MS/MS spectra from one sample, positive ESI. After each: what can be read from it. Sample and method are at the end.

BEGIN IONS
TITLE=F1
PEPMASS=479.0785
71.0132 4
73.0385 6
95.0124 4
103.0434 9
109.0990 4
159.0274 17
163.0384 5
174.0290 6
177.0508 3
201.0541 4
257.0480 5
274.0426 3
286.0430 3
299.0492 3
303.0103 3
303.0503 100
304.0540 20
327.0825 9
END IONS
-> [M+H]+ of C21H18O13; a weak lead is Quercetin-3-O-glucuronide, O=C(O)C1OC(Oc2c(-c3ccc(O)c(O)c3)oc3cc(O)cc(O)c3c2=O)C(O)C(O)C1O or something close to it. Eluted at 7.0 min.
Possible structures for C21H18O13 [M+H]+ (probability): Quercetin-3-O-glucuronide, O=C(O)C1OC(Oc2c(-c3ccc(O)c(O)c3)oc3cc(O)cc(O)c3c2=O)C(O)C(O)C1O (51%); something else (49%)
Annotated peaks: 303.0503 = C15H11O7+ (loss of C6H8O6); 201.0541 = C12H9O3+; 163.0384 = C9H7O3+; 159.0274 = C6H7O5+; 95.0124 = C5H3O2+

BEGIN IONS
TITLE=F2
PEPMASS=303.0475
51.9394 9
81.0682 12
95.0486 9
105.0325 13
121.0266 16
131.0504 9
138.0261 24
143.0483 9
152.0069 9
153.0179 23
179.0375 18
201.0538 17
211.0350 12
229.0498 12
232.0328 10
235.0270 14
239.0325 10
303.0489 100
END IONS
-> The ion is C15H11O7+. Eluted at 8.0 min.

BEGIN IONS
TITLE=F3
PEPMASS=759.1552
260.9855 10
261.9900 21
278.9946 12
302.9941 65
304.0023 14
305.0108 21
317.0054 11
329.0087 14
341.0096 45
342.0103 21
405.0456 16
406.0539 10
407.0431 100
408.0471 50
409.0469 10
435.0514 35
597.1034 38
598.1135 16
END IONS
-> Precursor loses C6H10O5 to 597.1034, C12H20O10 to 435.0514. Eluted at 6.2 min.

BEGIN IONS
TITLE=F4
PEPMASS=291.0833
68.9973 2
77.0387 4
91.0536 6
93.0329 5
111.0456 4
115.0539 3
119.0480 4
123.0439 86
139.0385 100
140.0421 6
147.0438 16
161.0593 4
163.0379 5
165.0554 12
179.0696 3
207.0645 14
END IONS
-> [M+H]+ of C15H14O6, probably epicatechin, Oc1cc(O)c2c(c1)OC(c1ccc(O)c(O)c1)C(O)C2. Eluted at 5.4 min.
Possible structures for C15H14O6 [M+H]+ (probability): epicatechin, Oc1cc(O)c2c(c1)OC(c1ccc(O)c(O)c1)C(O)C2 (82%); something else (18%)
Annotated peaks: 207.0645 = C11H11O4+ (loss of C4H4O2); 165.0554 = C9H9O3+ (loss of C6H6O3); 163.0379 = C9H7O3+ (loss of C6H8O3); 161.0593 = C10H9O2+ (loss of C5H6O4); 147.0438 = C9H7O2+ (loss of C6H8O4); 139.0385 = C7H7O3+ (loss of C8H8O3); 123.0439 = C7H7O2+ (loss of C8H8O4); 119.0480 = C8H7O+ (loss of C7H8O5); 93.0329 = C6H5O+ (loss of C9H10O5); 91.0536 = C7H7+ benzyl/tropylium

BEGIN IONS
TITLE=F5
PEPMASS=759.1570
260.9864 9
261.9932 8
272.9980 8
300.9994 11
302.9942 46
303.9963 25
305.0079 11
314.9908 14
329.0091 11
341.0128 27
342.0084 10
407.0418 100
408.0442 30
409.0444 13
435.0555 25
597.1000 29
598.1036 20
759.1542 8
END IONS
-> Precursor loses C12H20O10 to 435.0555. Candidate ion formulas, none certain: C24H40O25P+, score 0.11. Eluted at 6.2 min.

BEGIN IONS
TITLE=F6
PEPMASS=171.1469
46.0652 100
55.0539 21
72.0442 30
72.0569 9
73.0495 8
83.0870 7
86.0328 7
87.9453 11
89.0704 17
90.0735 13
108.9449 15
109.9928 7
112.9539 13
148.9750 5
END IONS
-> Low-mass fragments fit 89.0704 C3H9N2O+, 55.0539 C4H7+, 46.0652 C2H8N+. Eluted at 8.6 min.

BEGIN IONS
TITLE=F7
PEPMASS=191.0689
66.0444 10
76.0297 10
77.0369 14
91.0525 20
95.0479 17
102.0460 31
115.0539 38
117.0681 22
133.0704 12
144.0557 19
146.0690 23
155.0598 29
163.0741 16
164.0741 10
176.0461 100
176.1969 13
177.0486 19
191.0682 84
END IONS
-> Best ion formula, uncertain: C11H11O3+. This scan alone may not settle the call. Eluted at 6.4 min.
Annotated peaks: 191.0682 = precursor; 176.0461 = C10H8O3+•; 163.0741 = C10H11O2+ (loss of CO); 144.0557 = C10H8O+•; 115.0539 = C9H7+ (loss of C2H4O3); 102.0460 = C8H6+•; 95.0479 = C6H7O+ (loss of C5H4O2)

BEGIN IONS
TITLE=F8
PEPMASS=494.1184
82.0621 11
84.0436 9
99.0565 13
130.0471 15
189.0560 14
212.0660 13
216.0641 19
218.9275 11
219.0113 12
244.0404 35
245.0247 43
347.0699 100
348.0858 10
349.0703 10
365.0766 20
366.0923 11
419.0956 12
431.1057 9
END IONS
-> Ion C21H24N3O9S+, likely [M+H]+ of C21H23N3O9S; structure open. Eluted at 6.4 min.
Possible structures for C21H23N3O9S [M+H]+ (probability): CC1=C(SCC(NC(=O)CCC(N)C(=O)O)C(=O)NCC(=O)O)C(=O)c2c(O)cccc2C1=O (50%); something else (50%)
Annotated peaks: 431.1057 = C20H19N2O9+ (loss of CH5NS); 347.0699 = C16H15N2O5S+ (loss of C5H9NO4); 219.0113 = C11H7O3S+; 212.0660 = C8H10N3O4+; 84.0436 = C4H6NO+

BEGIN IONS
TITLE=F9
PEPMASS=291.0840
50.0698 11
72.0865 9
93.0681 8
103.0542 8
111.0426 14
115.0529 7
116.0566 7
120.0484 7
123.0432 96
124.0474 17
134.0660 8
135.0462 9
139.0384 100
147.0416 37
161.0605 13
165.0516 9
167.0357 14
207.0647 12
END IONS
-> [M+H]+ of C15H14O6, probably epicatechin, Oc1cc(O)c2c(c1)OC(c1ccc(O)c(O)c1)C(O)C2. Eluted at 5.4 min.
Possible structures for C15H14O6 [M+H]+ (probability): epicatechin, Oc1cc(O)c2c(c1)OC(c1ccc(O)c(O)c1)C(O)C2 (79%); something else (21%)
Annotated peaks: 207.0647 = C11H11O4+ (loss of C4H4O2); 161.0605 = C10H9O2+ (loss of C5H6O4); 139.0384 = C7H7O3+ (loss of C8H8O3); 123.0432 = C7H7O2+ (loss of C8H8O4); 115.0529 = C9H7+ (loss of C6H8O6); 111.0426 = C6H7O2+ (piece *c1ccc(O)c(O)c1); 103.0542 = C8H7+ (loss of C7H8O6)

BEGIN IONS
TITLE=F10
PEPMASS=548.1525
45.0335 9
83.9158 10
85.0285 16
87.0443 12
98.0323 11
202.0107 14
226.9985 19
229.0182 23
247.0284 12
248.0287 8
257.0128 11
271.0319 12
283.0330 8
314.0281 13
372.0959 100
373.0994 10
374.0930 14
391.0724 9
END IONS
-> Low-mass fragments fit 87.0443 C4H7O2+, 85.0285 C4H5O2+, 45.0335 C2H5O+. Eluted at 6.2 min.

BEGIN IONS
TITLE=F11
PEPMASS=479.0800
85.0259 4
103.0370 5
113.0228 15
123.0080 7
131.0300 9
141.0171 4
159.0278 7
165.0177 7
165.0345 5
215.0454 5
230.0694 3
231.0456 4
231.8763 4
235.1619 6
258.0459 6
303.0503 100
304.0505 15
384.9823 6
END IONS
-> [M+H]+ of C21H18O13; a weak lead is Quercetin-3-O-glucuronide, O=C(O)C1OC(Oc2c(-c3ccc(O)c(O)c3)oc3cc(O)cc(O)c3c2=O)C(O)C(O)C1O or something close to it. Class: Flavonoids. This scan alone may not settle the call. Eluted at 7.5 min.
Possible structures for C21H18O13 [M+H]+ (probability): Quercetin-3-O-glucuronide, O=C(O)C1OC(Oc2c(-c3ccc(O)c(O)c3)oc3cc(O)cc(O)c3c2=O)C(O)C(O)C1O (20%); O=C(O)C1OC(Oc2c(-c3cc(O)cc(O)c3)oc3cc(O)cc(O)c3c2=O)C(O)C(O)C1O (in silico) (3%); something else (77%)
Annotated peaks: 303.0503 = C15H11O7+ (loss of C6H8O6); 165.0177 = C8H5O4+; 159.0278 = C6H7O5+; 141.0171 = C6H5O4+; 113.0228 = C5H5O3+

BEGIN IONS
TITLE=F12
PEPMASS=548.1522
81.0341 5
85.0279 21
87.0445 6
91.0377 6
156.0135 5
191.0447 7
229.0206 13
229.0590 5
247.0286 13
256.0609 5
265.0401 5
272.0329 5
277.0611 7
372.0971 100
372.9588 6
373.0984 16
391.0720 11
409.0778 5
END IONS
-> Low-mass fragments fit 91.0377 C3H7O3+, 87.0445 C4H7O2+, 85.0279 C4H5O2+. Eluted at 6.2 min.

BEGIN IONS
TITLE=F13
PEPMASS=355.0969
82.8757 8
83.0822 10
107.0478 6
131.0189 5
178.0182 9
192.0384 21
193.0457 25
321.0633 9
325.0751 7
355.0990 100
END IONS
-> Ion C14H20NaO9+, likely [M+Na]+ of C14H20O9; structure open. This scan alone may not settle the call. Eluted at 3.3 min.
Possible structures for C14H20O9 [M+Na]+ (probability): Leonuriside A, COc1cc(O)cc(OC)c1OC1OC(CO)C(O)C(O)C1O (15%); Koaburaside, COc1cc(OC2OC(CO)C(O)C(O)C2O)cc(OC)c1O (9%); something else (76%)
Annotated peaks: 355.0990 = precursor; 193.0457 = C8H10NaO4+ (loss of C6H10O5); 192.0384 = C8H9NaO4+•; 107.0478 = C7H7O+

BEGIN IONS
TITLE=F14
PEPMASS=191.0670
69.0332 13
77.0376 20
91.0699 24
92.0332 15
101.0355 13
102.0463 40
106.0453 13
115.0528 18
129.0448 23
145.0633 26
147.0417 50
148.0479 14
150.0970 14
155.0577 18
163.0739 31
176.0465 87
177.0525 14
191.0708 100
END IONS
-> Not annotated. Eluted at 6.4 min.

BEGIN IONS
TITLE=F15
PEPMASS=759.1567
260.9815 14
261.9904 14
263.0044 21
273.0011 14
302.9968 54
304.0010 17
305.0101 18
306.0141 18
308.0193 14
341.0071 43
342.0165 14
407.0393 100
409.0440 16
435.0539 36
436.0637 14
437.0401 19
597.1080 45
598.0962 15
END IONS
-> Precursor loses C6H10O5 to 597.1080, C12H20O10 to 435.0539. Eluted at 6.2 min.

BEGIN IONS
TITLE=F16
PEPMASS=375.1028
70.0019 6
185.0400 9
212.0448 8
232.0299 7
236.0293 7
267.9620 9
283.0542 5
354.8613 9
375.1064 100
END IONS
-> Best ion formula, uncertain: C18H16N4NaO4+. This scan alone may not settle the call. Eluted at 6.2 min.
Annotated peaks: 375.1064 = precursor; 283.0542 = C12H10N3NaO4+•; 212.0448 = C11H6N3O2+ (loss of C7H10NNaO2)

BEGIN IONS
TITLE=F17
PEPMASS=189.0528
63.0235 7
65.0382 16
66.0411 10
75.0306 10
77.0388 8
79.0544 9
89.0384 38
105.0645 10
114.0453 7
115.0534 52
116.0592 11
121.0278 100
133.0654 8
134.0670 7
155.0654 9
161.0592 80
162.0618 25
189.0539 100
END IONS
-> Likely Plumbagin, CC1=CC(=O)c2c(O)cccc2C1=O or a close isomer (C11H8O3, [M+H]+). Eluted at 8.9 min.
Possible structures for C11H8O3 [M+H]+ (probability): Plumbagin, CC1=CC(=O)c2c(O)cccc2C1=O (29%); Isoplumbagin, CC1=CC(=O)c2cccc(O)c2C1=O (7%); something else (64%)
Annotated peaks: 189.0539 = precursor; 161.0592 = C10H9O2+ (loss of CO); 133.0654 = C9H9O+ (loss of C2O2); 121.0278 = C7H5O2+ (loss of C4H4O); 115.0534 = C9H7+ (loss of C2H2O3); 89.0384 = C7H5+ (loss of C4H4O3); 77.0388 = C6H5+ (loss of C5H4O3); 65.0382 = C5H5+ (loss of C6H4O3); 63.0235 = C5H3+ (loss of C6H6O3)

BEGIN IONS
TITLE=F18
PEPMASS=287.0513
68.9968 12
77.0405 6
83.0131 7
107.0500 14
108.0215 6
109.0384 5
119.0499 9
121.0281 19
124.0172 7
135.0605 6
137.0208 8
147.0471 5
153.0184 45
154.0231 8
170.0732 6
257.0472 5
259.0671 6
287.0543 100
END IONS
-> Best ion formula, uncertain: C13H12NaO6+. Eluted at 8.5 min.
Annotated peaks: 287.0543 = precursor; 153.0184 = C7H5O4+ (loss of C6H7NaO2); 137.0208 = C5H6NaO3+ (loss of C8H6O3); 121.0281 = C7H5O2+ (loss of C6H7NaO4); 119.0499 = C8H7O+ (loss of C5H5NaO5); 108.0215 = C6H4O2+•; 107.0500 = C7H7O+ (loss of C6H5NaO5); 83.0131 = C4H3O2+; 68.9968 = C3HO2+

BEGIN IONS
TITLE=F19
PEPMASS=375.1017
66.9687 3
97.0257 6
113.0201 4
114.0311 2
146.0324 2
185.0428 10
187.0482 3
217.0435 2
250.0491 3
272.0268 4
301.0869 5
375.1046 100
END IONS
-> Best ion formula, uncertain: C18H16N4NaO4+. This scan alone may not settle the call. Eluted at 6.2 min.
Annotated peaks: 375.1046 = precursor; 250.0491 = C15H8NO3+ (loss of C3H8N3NaO); 185.0428 = C7H6N4NaO+ (loss of C11H10O3); 146.0324 = C5H5N3NaO+; 114.0311 = C6H5NNa+; 113.0201 = C3H6NaO3+; 97.0257 = C3H6NaO2+

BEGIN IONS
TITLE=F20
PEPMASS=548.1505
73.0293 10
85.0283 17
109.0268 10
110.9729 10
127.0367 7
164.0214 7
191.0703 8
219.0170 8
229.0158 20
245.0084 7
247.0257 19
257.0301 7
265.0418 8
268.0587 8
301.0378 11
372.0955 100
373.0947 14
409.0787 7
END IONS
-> Low-mass fragments fit 85.0283 C4H5O2+, 73.0293 C3H5O2+. Eluted at 6.2 min.

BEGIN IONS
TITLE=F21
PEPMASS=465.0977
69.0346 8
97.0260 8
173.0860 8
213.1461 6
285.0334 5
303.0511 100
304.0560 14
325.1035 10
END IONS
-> Best ion formula, uncertain: C21H21O12+. Eluted at 6.9 min.
Possible structures for C21H21O12 [M]+ (probability): Delphinidin 3-galactoside, OCC1OC(Oc2cc3c(O)cc(O)cc3[o+]c2-c2cc(O)c(O)c(O)c2)C(O)C(O)C1O (18%); something else (82%)
Annotated peaks: 303.0511 = C15H11O7+ (loss of C6H10O5); 69.0346 = C4H5O+

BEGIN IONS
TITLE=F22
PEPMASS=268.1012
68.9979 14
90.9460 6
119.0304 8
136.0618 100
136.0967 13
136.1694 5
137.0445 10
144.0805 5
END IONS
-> [M+H]+ of C10H13N5O4; a weak lead is Adenosine, Nc1ncnc2c1ncn2C1OC(CO)C(O)C1O or something close to it. Eluted at 2.2 min.
Possible structures for C10H13N5O4 [M+H]+ (probability): Adenosine, Nc1ncnc2c1ncn2C1OC(CO)C(O)C1O (46%); something else (54%)
Annotated peaks: 137.0445 = C5H5N4O+ (loss of C5H9NO3); 136.0618 = C5H6N5+ (loss of C5H8O4); 68.9979 = C3HO2+ (loss of C7H13N5O2)

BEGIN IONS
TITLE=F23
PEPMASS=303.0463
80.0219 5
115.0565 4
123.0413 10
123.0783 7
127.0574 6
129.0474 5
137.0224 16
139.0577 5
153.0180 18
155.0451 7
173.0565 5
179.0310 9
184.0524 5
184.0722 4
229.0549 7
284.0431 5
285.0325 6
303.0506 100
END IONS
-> The ion is C15H11O7+. May be an in-source fragment. Eluted at 7.0 min.

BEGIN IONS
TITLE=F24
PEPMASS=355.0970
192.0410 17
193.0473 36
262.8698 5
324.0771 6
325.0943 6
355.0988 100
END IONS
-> Best ion formula, uncertain: C14H20NaO9+. Eluted at 3.3 min.
Possible structures for C14H20O9 [M+Na]+ (probability): COc1ccc(O)c(OC2OC(CO)C(O)C(O)C2O)c1OC (22%); Koaburaside, COc1cc(OC2OC(CO)C(O)C(O)C2O)cc(OC)c1O (4%); COc1cc(OC2OC(CO)C(O)C(O)C2O)cc(O)c1OC (4%); Leonuriside A, COc1cc(O)cc(OC)c1OC1OC(CO)C(O)C(O)C1O (3%); something else (67%)
Annotated peaks: 355.0988 = precursor; 193.0473 = C8H10NaO4+ (loss of C6H10O5); 192.0410 = C10H8O4+•

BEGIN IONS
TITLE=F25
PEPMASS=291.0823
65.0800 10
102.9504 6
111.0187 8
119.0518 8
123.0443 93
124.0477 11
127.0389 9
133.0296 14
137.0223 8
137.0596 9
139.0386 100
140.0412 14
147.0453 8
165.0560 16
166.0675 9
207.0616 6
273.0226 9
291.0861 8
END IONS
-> Likely epicatechin, Oc1cc(O)c2c(c1)OC(c1ccc(O)c(O)c1)C(O)C2 or a close isomer (C15H14O6, [M+H]+). Eluted at 5.7 min.
Possible structures for C15H14O6 [M+H]+ (probability): epicatechin, Oc1cc(O)c2c(c1)OC(c1ccc(O)c(O)c1)C(O)C2 (46%); Oc1cc(O)c(CC2OC2c2ccc(O)c(O)c2)c(O)c1 (7%); 2-(2,3-dihydroxyphenyl)-3,4-dihydro-2H-chromene-3,5,7-triol, Oc1cc(O)c2c(c1)OC(c1cccc(O)c1O)C(O)C2 (6%); something else (41%)
Annotated peaks: 291.0861 = precursor; 139.0386 = C7H7O3+ (loss of C8H8O3); 137.0596 = C8H9O2+ (loss of C7H6O4); 137.0223 = C7H5O3+ (loss of C8H10O3); 127.0389 = C6H7O3+ (loss of C9H8O3); 123.0443 = C7H7O2+ (loss of C8H8O4)

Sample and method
Instrument: Bruker Daltonics maXis series
This injection: method: diluted 1:10 injection, positive mode; run type: pooled QC
Project: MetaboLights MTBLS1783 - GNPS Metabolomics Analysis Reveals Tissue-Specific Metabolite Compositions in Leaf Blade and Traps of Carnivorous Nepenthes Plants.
Keywords: GNPS Metabolomics MetaboLights
MassIVE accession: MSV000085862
